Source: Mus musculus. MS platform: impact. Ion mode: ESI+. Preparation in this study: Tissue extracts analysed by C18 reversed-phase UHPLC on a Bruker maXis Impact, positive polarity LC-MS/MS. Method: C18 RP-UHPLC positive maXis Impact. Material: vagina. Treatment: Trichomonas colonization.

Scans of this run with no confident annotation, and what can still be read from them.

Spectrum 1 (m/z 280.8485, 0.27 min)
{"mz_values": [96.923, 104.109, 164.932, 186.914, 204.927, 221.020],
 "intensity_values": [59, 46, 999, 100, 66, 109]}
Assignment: Reads as inorganic or metal-containing ion. Estimated probability 0.80.

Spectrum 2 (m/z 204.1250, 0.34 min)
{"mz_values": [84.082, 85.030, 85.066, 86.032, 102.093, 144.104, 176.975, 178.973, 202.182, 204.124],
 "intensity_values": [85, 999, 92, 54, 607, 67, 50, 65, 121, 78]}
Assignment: Tentatively Acetylcarnitine, CC(=O)OC(CC(=O)O)C[N+](C)(C)C or a related isomer (C9H18NO4, [M]+). Estimated probability 0.64.
Peak assignments: 204.124 = C9H18NO4+ (precursor) | 144.104 = C7H14NO2+ (loss of C2H4O2) | 102.093 = C5H12NO+ | 85.066 = C5H9O+ | 85.030 = C4H5O2+ | 84.082 = C5H10N+
Possible structures for C9H18NO4 [M+H]+ (probability): Acetylcarnitine, CC(=O)OC(CC(=O)O)C[N+](C)(C)C 30% | other 70%

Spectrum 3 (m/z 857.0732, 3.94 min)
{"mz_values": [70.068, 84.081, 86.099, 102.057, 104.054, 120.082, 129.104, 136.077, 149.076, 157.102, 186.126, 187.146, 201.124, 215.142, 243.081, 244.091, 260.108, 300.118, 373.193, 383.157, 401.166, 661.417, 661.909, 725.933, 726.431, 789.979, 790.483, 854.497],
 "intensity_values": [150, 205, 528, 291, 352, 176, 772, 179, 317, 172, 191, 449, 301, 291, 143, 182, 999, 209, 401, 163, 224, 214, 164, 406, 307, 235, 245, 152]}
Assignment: Low-mass fragments fit 120.082 C8H10N+, 102.057 C4H8NO2+, 84.081 C5H10N+.

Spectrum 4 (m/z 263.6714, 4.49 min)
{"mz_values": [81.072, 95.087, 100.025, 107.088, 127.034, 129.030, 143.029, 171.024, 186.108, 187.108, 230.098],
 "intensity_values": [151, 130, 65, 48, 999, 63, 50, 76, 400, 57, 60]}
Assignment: Not annotated.

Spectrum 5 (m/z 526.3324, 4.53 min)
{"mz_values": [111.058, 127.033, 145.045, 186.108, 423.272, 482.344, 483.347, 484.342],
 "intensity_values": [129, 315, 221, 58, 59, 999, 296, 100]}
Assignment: Mass differences fit CO2 to 482.344. Low-mass fragments fit 111.058 C5H7N2O+.

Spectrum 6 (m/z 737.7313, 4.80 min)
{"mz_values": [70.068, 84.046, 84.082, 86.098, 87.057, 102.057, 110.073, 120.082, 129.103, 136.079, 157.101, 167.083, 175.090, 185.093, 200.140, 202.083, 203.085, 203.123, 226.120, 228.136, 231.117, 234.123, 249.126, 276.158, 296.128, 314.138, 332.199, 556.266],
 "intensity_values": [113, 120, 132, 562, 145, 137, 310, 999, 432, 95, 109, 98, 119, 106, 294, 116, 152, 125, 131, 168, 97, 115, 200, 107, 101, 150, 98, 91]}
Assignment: Candidate ion formulas, none certain: C50H93N2O+ 0.20. Low-mass fragments fit 120.082 C8H10N+, 102.057 C4H8NO2+, 87.057 C3H7N2O+, 86.098 C5H12N+, 84.082 C5H10N+, 84.046 C4H6NO+.

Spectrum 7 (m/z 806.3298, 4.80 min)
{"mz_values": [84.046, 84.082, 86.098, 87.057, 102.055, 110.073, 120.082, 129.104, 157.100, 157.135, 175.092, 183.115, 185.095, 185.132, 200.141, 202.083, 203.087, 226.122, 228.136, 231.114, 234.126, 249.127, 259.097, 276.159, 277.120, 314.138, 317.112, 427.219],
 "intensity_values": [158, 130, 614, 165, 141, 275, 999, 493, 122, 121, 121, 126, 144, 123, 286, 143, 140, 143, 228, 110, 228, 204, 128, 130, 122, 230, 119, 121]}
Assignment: Low-mass fragments fit 120.082 C8H10N+, 102.055 C4H8NO2+, 87.057 C3H7N2O+, 86.098 C5H12N+, 84.082 C5H10N+, 84.046 C4H6NO+.

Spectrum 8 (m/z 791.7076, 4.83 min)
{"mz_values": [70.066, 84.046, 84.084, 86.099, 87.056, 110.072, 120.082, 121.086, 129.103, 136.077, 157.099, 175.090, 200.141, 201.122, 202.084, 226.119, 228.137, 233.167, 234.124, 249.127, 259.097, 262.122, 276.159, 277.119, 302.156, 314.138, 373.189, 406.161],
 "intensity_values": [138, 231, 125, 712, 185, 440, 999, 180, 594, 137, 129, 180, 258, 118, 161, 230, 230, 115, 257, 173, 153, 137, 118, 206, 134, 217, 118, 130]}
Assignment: Low-mass fragments fit 120.082 C8H10N+, 87.056 C3H7N2O+, 84.046 C4H6NO+, 70.066 C4H8N+.

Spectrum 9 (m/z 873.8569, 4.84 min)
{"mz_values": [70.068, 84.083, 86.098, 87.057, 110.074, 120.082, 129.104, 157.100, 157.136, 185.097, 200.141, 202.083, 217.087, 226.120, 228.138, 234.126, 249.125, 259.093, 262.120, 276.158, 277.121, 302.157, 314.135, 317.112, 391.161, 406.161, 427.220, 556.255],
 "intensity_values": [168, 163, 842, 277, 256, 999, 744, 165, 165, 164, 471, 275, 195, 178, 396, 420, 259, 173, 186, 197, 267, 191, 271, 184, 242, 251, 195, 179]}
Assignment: Low-mass fragments fit 157.136 C8H17N2O+, 120.082 C8H10N+, 87.057 C3H7N2O+, 86.098 C5H12N+, 84.083 C5H10N+.
